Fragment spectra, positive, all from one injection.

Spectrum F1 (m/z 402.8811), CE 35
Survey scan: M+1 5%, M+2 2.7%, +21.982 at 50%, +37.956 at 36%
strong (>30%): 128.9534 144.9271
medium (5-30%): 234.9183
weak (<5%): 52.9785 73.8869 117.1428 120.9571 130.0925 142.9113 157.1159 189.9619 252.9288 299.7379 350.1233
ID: Reads as inorganic or metal-containing ion. Confidence 0.80. RT = 17.2 min

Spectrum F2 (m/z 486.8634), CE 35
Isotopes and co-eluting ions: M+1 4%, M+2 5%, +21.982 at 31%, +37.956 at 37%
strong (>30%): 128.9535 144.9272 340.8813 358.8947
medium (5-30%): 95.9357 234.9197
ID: Reads as inorganic or metal-containing ion. Confidence 0.80. RT = 17.3 min

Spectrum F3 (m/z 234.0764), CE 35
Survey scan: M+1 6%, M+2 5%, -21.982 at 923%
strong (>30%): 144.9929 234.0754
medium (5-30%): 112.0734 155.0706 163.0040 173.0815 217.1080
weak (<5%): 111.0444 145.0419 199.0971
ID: [M+Na]+ of C7H17NO4S; best candidate, uncertain: C[N+](C)(CCO)CCCS(=O)(=O)[O-]. Likely class: Organic sulfonic acids and derivatives. Confidence 0.59. RT = 17.3 min.
Candidates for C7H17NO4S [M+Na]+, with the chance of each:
- 0.59 C[N+](C)(CCO)CCCS(=O)(=O)[O-]
- 0.41 something else

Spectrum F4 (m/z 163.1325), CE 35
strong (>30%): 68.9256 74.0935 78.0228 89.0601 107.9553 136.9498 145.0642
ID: Ion C8H19O3+, likely [M+H]+ of C8H18O3; structure open. Some main peaks are unassigned, so the spectrum may be mixed. The spectrum may be mixed. RT = 17.3 min

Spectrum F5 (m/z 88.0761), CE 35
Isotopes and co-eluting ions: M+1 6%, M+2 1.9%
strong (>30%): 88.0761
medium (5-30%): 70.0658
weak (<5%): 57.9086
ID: Ion C4H10NO+, likely [M+H]+ of C4H9NO; structure open. A better scan would help confirm this. Confidence 0.85. RT = 17.2 min.
Candidates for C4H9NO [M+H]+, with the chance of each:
- 0.19 Morpholine, C1COCCN1
- 0.16 2-(1-Aziridinyl)ethanol, OCCN1CC1
- 0.65 something else

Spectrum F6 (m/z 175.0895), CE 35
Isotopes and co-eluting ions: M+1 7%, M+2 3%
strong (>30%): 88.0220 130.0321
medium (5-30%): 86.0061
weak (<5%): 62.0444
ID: [M+H]+ of C7H14N2OS; best candidate, uncertain: N,N-dimethylmorpholine-4-carbothioamide, CN(C)C(=S)N1CCOCC1. Confidence 0.59. RT = 17.2 min.
Candidates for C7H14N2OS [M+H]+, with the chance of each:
- 0.59 N,N-dimethylmorpholine-4-carbothioamide, CN(C)C(=S)N1CCOCC1
- 0.41 something else

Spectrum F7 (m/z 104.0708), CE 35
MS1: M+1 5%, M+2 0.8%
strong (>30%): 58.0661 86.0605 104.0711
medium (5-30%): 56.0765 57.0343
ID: [M+H]+ of C4H9NO2; best candidate, uncertain: 3-aminoisobutanoic acid, CC(CN)C(=O)O. Confidence 0.62. RT = 17.4 min.
Candidates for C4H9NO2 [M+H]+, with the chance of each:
- 0.62 3-aminoisobutanoic acid, CC(CN)C(=O)O
- 0.38 something else

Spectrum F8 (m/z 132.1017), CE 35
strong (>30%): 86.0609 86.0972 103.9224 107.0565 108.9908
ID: Ion C6H14NO2+, likely [M+H]+ of C6H13NO2; structure open. Some main peaks are unassigned, so the spectrum may be mixed. The spectrum may be mixed. RT = 17.4 min

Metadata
Source: Mus musculus
MS platform: Thermo Q Exactive Orbitrap
Study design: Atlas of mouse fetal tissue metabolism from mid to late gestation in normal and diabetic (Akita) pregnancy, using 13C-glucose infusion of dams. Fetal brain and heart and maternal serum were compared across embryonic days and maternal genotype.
Sample metadata: material: maternal serum; genotype: wild type dam; health: normal pregnancy (euglycemic); treatment: 13C-glucose infusion of dam for 3 hours; time: embryonic day 12
Dataset: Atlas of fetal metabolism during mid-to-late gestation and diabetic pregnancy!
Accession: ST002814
